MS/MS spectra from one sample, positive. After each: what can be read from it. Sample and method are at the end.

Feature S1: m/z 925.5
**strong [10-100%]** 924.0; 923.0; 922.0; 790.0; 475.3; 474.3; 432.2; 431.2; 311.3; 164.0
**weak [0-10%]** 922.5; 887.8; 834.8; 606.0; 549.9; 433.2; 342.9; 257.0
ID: Best ion formula, uncertain: C42H84N2NaO14P2+. Another ion of the same compound would help confirm this. RT = 784 s

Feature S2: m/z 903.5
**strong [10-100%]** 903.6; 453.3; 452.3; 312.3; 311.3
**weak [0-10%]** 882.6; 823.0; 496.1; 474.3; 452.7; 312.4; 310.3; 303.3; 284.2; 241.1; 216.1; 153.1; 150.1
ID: Best ion formula, uncertain: C42H85N2O14P2+. RT = 783 s

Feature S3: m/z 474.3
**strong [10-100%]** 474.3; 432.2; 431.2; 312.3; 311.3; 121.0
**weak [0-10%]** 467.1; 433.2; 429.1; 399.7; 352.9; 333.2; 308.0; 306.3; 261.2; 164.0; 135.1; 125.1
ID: Composition C21H42NNaO7P+; not identified further. RT = 783 s

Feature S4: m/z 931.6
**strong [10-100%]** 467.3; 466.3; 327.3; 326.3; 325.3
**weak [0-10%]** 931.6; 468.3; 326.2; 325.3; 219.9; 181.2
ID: Best ion formula, uncertain: C44H89N2O14P2+. Class: Glycerophospholipids. (p = 0.81). RT = 825 s

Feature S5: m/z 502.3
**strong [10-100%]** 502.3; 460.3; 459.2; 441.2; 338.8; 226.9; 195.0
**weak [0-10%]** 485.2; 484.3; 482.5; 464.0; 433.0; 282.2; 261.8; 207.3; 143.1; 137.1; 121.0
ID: Best ion formula, uncertain: C23H46NNaO7P+. RT = 873 s

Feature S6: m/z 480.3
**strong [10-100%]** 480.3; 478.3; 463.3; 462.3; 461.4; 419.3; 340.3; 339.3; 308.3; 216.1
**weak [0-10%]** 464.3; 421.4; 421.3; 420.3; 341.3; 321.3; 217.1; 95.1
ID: Likely the lipid LPE 18:1 (C23H46NO7P, [M+H]+). (p = 0.75). RT = 874 s

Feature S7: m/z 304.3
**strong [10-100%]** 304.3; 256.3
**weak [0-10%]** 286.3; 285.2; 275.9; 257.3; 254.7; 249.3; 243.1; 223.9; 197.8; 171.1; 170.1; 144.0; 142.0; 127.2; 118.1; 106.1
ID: Best ion formula, uncertain: C17H38NO3+. Another ion of the same compound would help confirm this. RT = 687 s

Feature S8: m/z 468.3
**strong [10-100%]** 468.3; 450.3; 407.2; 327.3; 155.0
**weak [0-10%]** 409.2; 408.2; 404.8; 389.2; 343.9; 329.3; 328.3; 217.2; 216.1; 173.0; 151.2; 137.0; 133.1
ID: Composition C21H43NO8P+; not identified further. RT = 742 s

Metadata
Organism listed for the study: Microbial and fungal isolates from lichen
Acquired on: maXis
Study design: Microbial isolates (bacteria, fungi, cyanobacteria) were cultured from a Peltigera hymenina lichen on different agar media and extracted for LC-MS/MS. The data were co-networked with lichen scrape spectra to assign molecules to producer microbes.
Preparation in this study: Agar plugs extracted with 4:1 ethyl acetate-methanol plus 0.1% TFA, sonicated, dried, resuspended in acetonitrile; UHPLC Kinetex C18 with water/acetonitrile formic acid gradient, maXis Q-TOF, ESI positive, data-dependent MS/MS.
Sample metadata: material: agar culture extract
Title: Lichen isolates
